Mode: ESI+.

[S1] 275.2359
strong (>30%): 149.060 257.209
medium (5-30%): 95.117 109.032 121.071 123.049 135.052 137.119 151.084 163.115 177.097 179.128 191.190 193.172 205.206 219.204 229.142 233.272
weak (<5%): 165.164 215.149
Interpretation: The ion is C19H31O+. A better scan would help confirm this. Some main peaks are unassigned, so the spectrum may be mixed. RT = 1863 s

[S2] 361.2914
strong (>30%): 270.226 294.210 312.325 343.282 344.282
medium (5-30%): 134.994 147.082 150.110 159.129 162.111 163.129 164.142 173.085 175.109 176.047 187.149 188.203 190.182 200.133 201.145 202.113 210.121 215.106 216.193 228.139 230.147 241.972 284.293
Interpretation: Precursor loses H2O to 343.282. RT = 1866 s

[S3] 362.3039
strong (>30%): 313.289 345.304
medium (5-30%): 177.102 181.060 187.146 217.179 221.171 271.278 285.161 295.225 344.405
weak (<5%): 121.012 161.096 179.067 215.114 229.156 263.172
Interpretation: Ion formula probably C23H40NO2+. RT = 2168 s.
Peak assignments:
  161.096 = C11H13O+
  345.304 = C23H39NO+•

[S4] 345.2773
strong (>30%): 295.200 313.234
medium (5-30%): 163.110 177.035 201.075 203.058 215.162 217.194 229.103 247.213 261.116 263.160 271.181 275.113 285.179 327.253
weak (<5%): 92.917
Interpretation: The ion is C23H37O2+. A better scan would help confirm this. Some main peaks are unassigned, so the spectrum may be mixed. RT = 2170 s

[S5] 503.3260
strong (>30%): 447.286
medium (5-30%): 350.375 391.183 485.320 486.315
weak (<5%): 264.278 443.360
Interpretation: The ion is C30H48O4P+. A better scan would help confirm this. Some main peaks are unassigned, so the spectrum may be mixed. RT = 2522 s

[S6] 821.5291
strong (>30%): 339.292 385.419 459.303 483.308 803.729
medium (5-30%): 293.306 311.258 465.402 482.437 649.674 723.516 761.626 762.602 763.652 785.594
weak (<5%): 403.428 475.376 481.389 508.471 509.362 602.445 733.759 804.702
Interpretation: Ion formula probably C46H78O10P+. RT = 2661 s

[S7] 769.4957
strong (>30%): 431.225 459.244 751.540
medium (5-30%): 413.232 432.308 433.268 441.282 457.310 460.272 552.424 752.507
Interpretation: Ion formula probably C40H75NaO10P+. RT = 2662 s

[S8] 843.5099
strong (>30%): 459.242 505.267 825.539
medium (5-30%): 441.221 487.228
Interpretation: The ion is C46H77NaO10P+. Class: Glycerophospholipids. A better scan would help confirm this. RT = 2669 s.
Peak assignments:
  505.267 = C26H43NaO6P+

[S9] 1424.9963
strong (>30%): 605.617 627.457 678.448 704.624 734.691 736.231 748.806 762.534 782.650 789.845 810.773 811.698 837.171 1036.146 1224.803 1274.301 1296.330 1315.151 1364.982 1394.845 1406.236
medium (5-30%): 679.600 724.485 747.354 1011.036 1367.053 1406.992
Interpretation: Precursor loses H2O to 1406.992, C2H4O2 to 1364.982. RT = 3547 s

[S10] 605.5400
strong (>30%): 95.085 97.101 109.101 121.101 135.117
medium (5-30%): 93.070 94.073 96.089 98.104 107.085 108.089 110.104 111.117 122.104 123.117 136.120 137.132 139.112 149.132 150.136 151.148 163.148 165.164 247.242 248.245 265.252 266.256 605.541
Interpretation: Fragments with one fitting formula: 165.164 C12H21+, 163.148 C12H19+, 151.148 C11H19+, 149.132 C11H17+, 139.112 C9H15O+, 137.132 C10H17+, 135.117 C10H15+, 123.117 C9H15+, 121.101 C9H13+, 111.117 C8H15+, 109.101 C8H13+, 107.085 C8H11+, 97.101 C7H13+, 95.085 C7H11+, 93.070 C7H9+. Formula candidates: C39H74O2P+ (69% of fragment height). If right, neutral C39H73O2P, [M+H]+. RT = 3719 s

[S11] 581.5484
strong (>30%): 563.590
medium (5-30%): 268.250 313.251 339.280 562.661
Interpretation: Ion formula probably C37H73O4+. Another ion of the same compound would help confirm this. Some main peaks are unassigned, so the spectrum may be mixed. RT = 3844 s

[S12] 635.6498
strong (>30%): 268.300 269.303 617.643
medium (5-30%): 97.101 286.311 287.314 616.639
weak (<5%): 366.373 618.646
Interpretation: Ion formula probably C42H84NO2+. The selected precursor is its M+1 isotope peak. RT = 3934 s

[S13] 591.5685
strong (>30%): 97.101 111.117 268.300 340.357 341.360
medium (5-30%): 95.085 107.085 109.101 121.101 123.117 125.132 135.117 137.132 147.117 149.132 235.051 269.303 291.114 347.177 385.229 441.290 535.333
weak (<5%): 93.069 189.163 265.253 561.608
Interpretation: Fragments with one fitting formula: 149.132 C11H17+, 147.117 C11H15+, 137.132 C10H17+, 135.117 C10H15+, 125.132 C9H17+, 123.117 C9H15+, 121.101 C9H13+, 111.117 C8H15+, 109.101 C8H13+, 107.085 C8H11+, 97.101 C7H13+, 95.085 C7H11+. RT = 3946 s

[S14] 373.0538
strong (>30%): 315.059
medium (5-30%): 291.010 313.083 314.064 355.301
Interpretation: Reads as inorganic or metal-containing ion. A better scan would help confirm this. RT = 5350 s

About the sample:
Species: Homo sapiens
Acquired on: LTQ Orbitrap Velos
Study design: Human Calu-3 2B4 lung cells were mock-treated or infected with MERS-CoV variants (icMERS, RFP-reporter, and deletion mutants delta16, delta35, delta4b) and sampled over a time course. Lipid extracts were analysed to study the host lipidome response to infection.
Sample metadata: material: Calu-3 2B4 cells; treatment: icMERS-CoV infection; time: 7 hours; method: lipidomics, positive mode
Dataset: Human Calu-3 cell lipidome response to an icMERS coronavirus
